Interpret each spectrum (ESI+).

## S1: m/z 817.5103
591.4955 100,
353.2661 14 (C19H38NaO4+),
579.2805 13 (C25H48NaO11S+),
717.1588 7,
717.0768 6,
817.5096 5 (precursor),
548.1843 4,
718.1844 2,
250.2802 2,
135.8822 2,
153.0995 2
Assignment: Tentatively the lipid SQDG 32:0 (C41H78O12S, [M+Na]+). tR 12.5 min.

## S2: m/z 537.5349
282.2789 100 (C18H36NO+),
281.2949 33 (C18H37N2+),
299.3053 29,
537.5351 19 (precursor),
358.8406 1,
515.6859 1,
109.1192 1,
63.0248 1,
152.1140 1,
140.0067 1,
121.0415 1
Assignment: [M+H]+ of C34H68N2O2; probably N-[2-(hexadecanoylamino)ethyl]hexadecanamide, CCCCCCCCCCCCCCCC(=O)NCCNC(=O)CCCCCCCCCCCCCCC or a near isomer. tR 12.5 min.
Chance of each structure for C34H68N2O2 [M+H]+: 0.73 N-[2-(hexadecanoylamino)ethyl]hexadecanamide, CCCCCCCCCCCCCCCC(=O)NCCNC(=O)CCCCCCCCCCCCCCC; 0.04 2-hexyl-N-[2-(2-hexyldecanoylamino)ethyl]decanamide, CCCCCCCCC(CCCCCC)C(=O)NCCNC(=O)C(CCCCCC)CCCCCCCC; 0.23 not listed

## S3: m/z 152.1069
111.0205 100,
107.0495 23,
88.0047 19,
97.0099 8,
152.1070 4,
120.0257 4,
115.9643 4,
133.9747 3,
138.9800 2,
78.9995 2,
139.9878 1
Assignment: Tentative composition C9H14NO+. Much of the strong signal is not assigned to this ion. tR 12.5 min.

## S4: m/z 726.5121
726.5123 100 (precursor),
550.4802 78 (C32H65NNaO4+),
685.4357 8,
675.4083 3,
490.5642 3,
579.6032 3,
351.2278 2,
64.9984 2,
137.0859 2,
75.8770 2
Assignment: Ion C38H73NNaO10+, likely [M+Na]+ of C38H73NO10; structure open. Class: Sphingolipids. A better scan would help confirm this. tR 12.5 min.
Chance of each structure for C38H73NO10 [M+Na]+: 0.28 Alpha-Galactouronosylceramide II, CCCCCCCCCCCCCCCC(O)C(COC1OC(C(=O)O)C(O)C(O)C1O)NC(=O)C(O)CCCCCCCCCCCC; 0.05 CCCCCCCCCCCCCCC(O)C(O)C(COC1OC(C(=O)O)C(O)C(O)C1O)NC(=O)CCCCCCCCCCCCC (in silico); 0.67 not listed

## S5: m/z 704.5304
510.4881 100 (C32H64NO3+),
528.4984 37 (C32H66NO4+),
266.2838 25 (C18H36N+),
284.2943 23,
244.2267 11 (C14H30NO2+),
60.0451 8 (C2H6NO+),
492.4777 7 (C32H62NO2+),
81.0705 7 (C6H9+),
686.5201 4 (C38H72NO9+ (H2O lost)),
109.1013 4,
266.2985 3,
546.2330 3,
95.0861 3,
83.0861 3,
522.3677 3,
97.1015 3,
375.6685 3,
601.3801 3,
326.9469 2,
390.3893 2,
279.3058 2,
69.0706 2,
481.6560 2,
83.0224 2,
54.0683 2
Assignment: Tentatively Alpha-Galactouronosylceramide II, CCCCCCCCCCCCCCCC(O)C(COC1OC(C(=O)O)C(O)C(O)C1O)NC(=O)C(O)CCCCCCCCCCCC or a related isomer (C38H73NO10, [M+H]+). tR 12.5 min.
Chance of each structure for C38H73NO10 [M+H]+: 0.69 Alpha-Galactouronosylceramide II, CCCCCCCCCCCCCCCC(O)C(COC1OC(C(=O)O)C(O)C(O)C1O)NC(=O)C(O)CCCCCCCCCCCC; 0.31 not listed

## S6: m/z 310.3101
310.3100 100 (precursor),
215.8474 14,
72.0450 12 (C3H6NO+),
83.0860 7 (C6H11+),
293.2834 7,
97.1015 6 (C7H13+),
275.2731 6 (C20H35+ (H2O + NH3 lost)),
69.0705 6 (C5H9+),
95.0859 6 (C7H11+),
114.0915 5 (C6H12NO+),
142.1227 4 (C8H16NO+),
135.1167 4 (C10H15+),
57.0706 4 (C4H9+),
71.0861 4 (C5H11+),
128.1071 4 (C7H14NO+),
111.0807 4 (C7H11O+),
215.8343 3,
81.0703 3 (C6H9+),
228.2319 3 (C14H30NO+ (C6H10 lost)),
111.1170 3 (C8H15+),
109.1013 3 (C8H13+),
149.1324 3 (C11H17+),
121.1011 3 (C9H13+),
156.1383 2 (C9H18NO+),
55.0549 2 (C4H7+),
123.1169 2 (C9H15+),
107.0857 2 (C8H11+),
301.7068 2
Assignment: The ion is C20H40NO+. tR 12.6 min.

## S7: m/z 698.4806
698.4813 100 (precursor),
522.4496 54 (C30H61NNaO4+),
301.6823 9,
546.2770 5,
561.2370 5,
125.8715 4,
573.5150 4,
318.9395 4,
64.0205 4,
611.0262 4,
230.8279 4,
213.1557 4,
510.6060 4,
119.0864 4 (C9H11+)
Assignment: Ion C36H69NNaO10+, likely [M+Na]+ of C36H69NO10; structure open. This ion alone may not settle the call. tR 12.6 min.

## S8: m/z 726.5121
726.5123 100 (precursor),
550.4803 71 (C32H65NNaO4+),
685.4355 7,
301.7062 5,
440.4473 3,
213.0163 3,
505.2431 3,
331.8499 2,
259.8391 2,
347.6769 2,
213.2054 2,
271.3253 2,
207.8400 2,
503.6966 2
Assignment: Ion C38H73NNaO10+, likely [M+Na]+ of C38H73NO10; structure open. Class: Sphingolipids. A better scan would help confirm this. tR 12.6 min.
Chance of each structure for C38H73NO10 [M+Na]+: 0.28 Alpha-Galactouronosylceramide II, CCCCCCCCCCCCCCCC(O)C(COC1OC(C(=O)O)C(O)C(O)C1O)NC(=O)C(O)CCCCCCCCCCCC; 0.05 CCCCCCCCCCCCCCC(O)C(O)C(COC1OC(C(=O)O)C(O)C(O)C1O)NC(=O)CCCCCCCCCCCCC (in silico); 0.67 not listed

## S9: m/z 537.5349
282.2788 100 (C18H36NO+),
281.2948 32 (C18H37N2+),
299.3052 28,
537.5351 19 (precursor),
301.7057 5,
254.2474 1,
503.4016 1,
319.9565 1,
515.1325 1,
338.3502 1,
327.9591 1,
457.4377 1,
82.8897 1,
179.9774 1
Assignment: [M+H]+ of C34H68N2O2; probably N-[2-(hexadecanoylamino)ethyl]hexadecanamide, CCCCCCCCCCCCCCCC(=O)NCCNC(=O)CCCCCCCCCCCCCCC or a near isomer. tR 12.6 min.
Chance of each structure for C34H68N2O2 [M+H]+: 0.72 N-[2-(hexadecanoylamino)ethyl]hexadecanamide, CCCCCCCCCCCCCCCC(=O)NCCNC(=O)CCCCCCCCCCCCCCC; 0.04 2-hexyl-N-[2-(2-hexyldecanoylamino)ethyl]decanamide, CCCCCCCCC(CCCCCC)C(=O)NCCNC(=O)C(CCCCCC)CCCCCCCC; 0.24 not listed

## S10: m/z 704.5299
510.4878 100 (C32H64NO3+),
528.4981 36 (C32H66NO4+),
215.1007 33,
215.0876 29,
284.2943 24,
266.2838 19,
60.0451 10 (C2H6NO+),
244.2268 9 (C14H30NO2+),
492.4767 7,
95.0860 7 (C7H11+),
81.0704 5 (C6H9+),
254.2837 5,
109.1014 4 (C8H13+),
301.7098 3,
302.3069 3,
69.0705 3,
53.9788 2,
560.7073 2,
649.2137 2,
67.0549 2,
74.8752 2,
198.9788 2,
219.8125 2,
132.9240 2,
120.9103 2,
131.1481 2,
137.9583 2,
103.1064 2
Assignment: Tentatively Alpha-Galactouronosylceramide II, CCCCCCCCCCCCCCCC(O)C(COC1OC(C(=O)O)C(O)C(O)C1O)NC(=O)C(O)CCCCCCCCCCCC or a related isomer (C38H73NO10, [M+H]+). tR 12.6 min.
Chance of each structure for C38H73NO10 [M+H]+: 0.66 Alpha-Galactouronosylceramide II, CCCCCCCCCCCCCCCC(O)C(COC1OC(C(=O)O)C(O)C(O)C1O)NC(=O)C(O)CCCCCCCCCCCC; 0.34 not listed

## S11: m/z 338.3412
338.3413 100 (precursor),
256.2632 33 (C16H34NO+ (C6H10 lost)),
83.0861 18 (C6H11+),
321.3149 16 (C22H41O+ (NH3 lost)),
97.1016 14 (C7H13+),
69.0705 13 (C5H9+),
303.3044 11 (C22H39+ (H2O + NH3 lost)),
57.0706 9 (C4H9+),
95.0860 8 (C7H11+),
81.0704 8 (C6H9+),
71.0862 8 (C5H11+),
109.1015 7 (C8H13+),
135.1167 7 (C10H15+),
111.1171 7 (C8H15+),
121.1013 6 (C9H13+),
114.0916 6 (C6H12NO+),
100.0760 4 (C5H10NO+),
149.1324 4 (C11H17+),
55.0550 4 (C4H7+),
111.0807 4 (C7H11O+),
85.1018 4 (C6H13+),
163.1480 4 (C12H19+),
97.0651 3 (C6H9O+),
125.0962 3 (C8H13O+),
128.1071 3 (C7H14NO+),
107.0858 3 (C8H11+),
67.0549 3 (C5H7+),
123.1169 3 (C9H15+)
Assignment: Likely the lipid FA 22:1 amide (C22H43NO, [M+H]+). tR 12.7 min.

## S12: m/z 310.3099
310.3101 100 (precursor),
72.0450 13 (C3H6NO+),
215.8479 11,
215.8347 11,
83.0861 9 (C6H11+),
97.1016 8 (C7H13+),
69.0705 7 (C5H9+),
293.2836 7 (C20H37O+ (NH3 lost)),
275.2732 6 (C20H35+ (H2O + NH3 lost)),
228.2321 5 (C14H30NO+ (C6H10 lost)),
57.0706 5 (C4H9+),
81.0704 4 (C6H9+),
114.0915 4 (C6H12NO+),
142.1225 4 (C8H16NO+),
128.1069 4 (C7H14NO+),
71.0861 4 (C5H11+),
95.0859 4 (C7H11+),
121.1012 3 (C9H13+),
135.1166 3 (C10H15+),
109.1013 3 (C8H13+),
111.1171 3 (C8H15+),
149.1324 3 (C11H17+),
100.0760 3 (C5H10NO+),
123.1168 3 (C9H15+),
111.0806 2 (C7H11O+),
156.1382 2 (C9H18NO+),
269.1470 2,
301.7051 2
Assignment: Likely the lipid FA 20:1 amide (C20H39NO, [M+H]+). tR 12.7 min.

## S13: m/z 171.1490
171.1491 100 (precursor),
89.0714 48 (C3H9N2O+ (C6H10 lost)),
72.0450 23 (C3H6NO+ (C6H13N lost)),
83.0861 5 (C6H11+ (C3H8N2O lost)),
100.1125 3 (C6H14N+ (C3H5NO lost)),
130.1589 1,
55.0550 1
Assignment: Ion C9H19N2O+, likely [M+H]+ of C9H18N2O; structure open. tR 12.7 min.
Chance of each structure for C9H18N2O [M+H]+: 0.28 3-Cyclohexyl-1,1-dimethylurea, CN(C)C(=O)NC1CCCCC1; 0.72 not listed

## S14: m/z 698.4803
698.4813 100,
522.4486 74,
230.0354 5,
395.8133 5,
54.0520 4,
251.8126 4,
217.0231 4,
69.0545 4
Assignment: The ion is C36H69NNaO10+. This ion alone may not settle the call. tR 12.7 min.

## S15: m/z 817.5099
591.4955 100,
353.2666 15 (C19H38NaO4+),
579.2825 15 (C25H48NaO11S+),
817.5072 9 (precursor),
497.7734 3,
175.2036 3,
63.9665 3,
735.6372 3,
198.1527 2,
176.1012 2,
198.0775 2
Assignment: Tentatively the lipid SQDG 32:0 (C41H78O12S, [M+Na]+). tR 12.7 min.

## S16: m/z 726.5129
726.5126 100 (precursor),
550.4803 68 (C32H65NNaO4+),
685.4355 9,
65.0526 3,
268.8943 3,
688.6507 2,
82.1097 2,
268.2545 2,
65.0177 2
Assignment: Tentative composition C38H73NNaO10+. A better scan would help confirm this. tR 12.7 min.
Chance of each structure for C38H73NO10 [M+Na]+: 0.26 Alpha-Galactouronosylceramide II, CCCCCCCCCCCCCCCC(O)C(COC1OC(C(=O)O)C(O)C(O)C1O)NC(=O)C(O)CCCCCCCCCCCC; 0.03 CCCCCCCCCCCCCCC(O)C(O)C(COC1OC(C(=O)O)C(O)C(O)C1O)NC(=O)CCCCCCCCCCCCC (in silico); 0.71 not listed

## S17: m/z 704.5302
510.4882 100 (C32H64NO3+),
528.4981 38 (C32H66NO4+),
284.2945 22 (C18H38NO+),
266.2841 18 (C18H36N+),
244.2274 7 (C14H30NO2+),
492.4783 6 (C32H62NO2+),
60.0452 5 (C2H6NO+),
95.0860 5 (C7H11+),
81.0705 4 (C6H9+),
301.7060 4,
69.0706 4,
109.1015 3,
97.1017 3,
179.1441 3,
83.0861 3,
91.9905 3,
219.0600 2,
624.5593 2,
121.0199 2,
525.8081 2,
345.7739 2,
537.2469 2,
273.1341 2,
264.3127 2,
91.9768 2,
251.7447 2,
84.9844 2
Assignment: Tentatively Alpha-Galactouronosylceramide II, CCCCCCCCCCCCCCCC(O)C(COC1OC(C(=O)O)C(O)C(O)C1O)NC(=O)C(O)CCCCCCCCCCCC or a related isomer (C38H73NO10, [M+H]+). tR 12.7 min.
Chance of each structure for C38H73NO10 [M+H]+: 0.68 Alpha-Galactouronosylceramide II, CCCCCCCCCCCCCCCC(O)C(COC1OC(C(=O)O)C(O)C(O)C1O)NC(=O)C(O)CCCCCCCCCCCC; 0.32 not listed

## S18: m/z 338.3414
338.3414 100 (precursor),
256.2633 20 (C16H34NO+ (C6H10 lost)),
83.0861 19 (C6H11+),
321.3151 19 (C22H41O+ (NH3 lost)),
97.1016 16 (C7H13+),
69.0705 16 (C5H9+),
303.3044 12 (C22H39+ (H2O + NH3 lost)),
95.0860 11 (C7H11+),
57.0706 11 (C4H9+),
81.0704 10 (C6H9+),
71.0862 9 (C5H11+),
111.1171 9 (C8H15+),
109.1015 9 (C8H13+),
135.1167 8 (C10H15+),
114.0916 7 (C6H12NO+),
121.1014 7 (C9H13+),
149.1325 7 (C11H17+),
85.1017 5 (C6H13+),
100.0761 5 (C5H10NO+),
55.0550 5 (C4H7+),
97.0652 5 (C6H9O+),
128.1072 5 (C7H14NO+),
123.1169 4 (C9H15+),
111.0808 4 (C7H11O+),
107.0859 4 (C8H11+),
163.1481 4 (C12H19+),
67.0549 3 (C5H7+),
142.1228 3 (C8H16NO+)
Assignment: Tentatively the lipid FA 22:1 amide (C22H43NO, [M+H]+). tR 12.8 min.

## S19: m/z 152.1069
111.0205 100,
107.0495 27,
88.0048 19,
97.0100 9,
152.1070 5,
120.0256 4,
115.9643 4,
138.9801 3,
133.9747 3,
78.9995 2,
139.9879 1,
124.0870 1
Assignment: Tentative composition C9H14NO+. Much of the strong signal is not assigned to this ion. tR 12.8 min.

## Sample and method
Species named by the depositors: Synechococcus and Environmental
Acquired on: Q-Exactive HF
Preparation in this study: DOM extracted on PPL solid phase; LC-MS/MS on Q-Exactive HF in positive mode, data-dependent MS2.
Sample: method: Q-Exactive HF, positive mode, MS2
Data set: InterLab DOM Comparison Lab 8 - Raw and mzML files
Keywords: InterLab DOM Samples
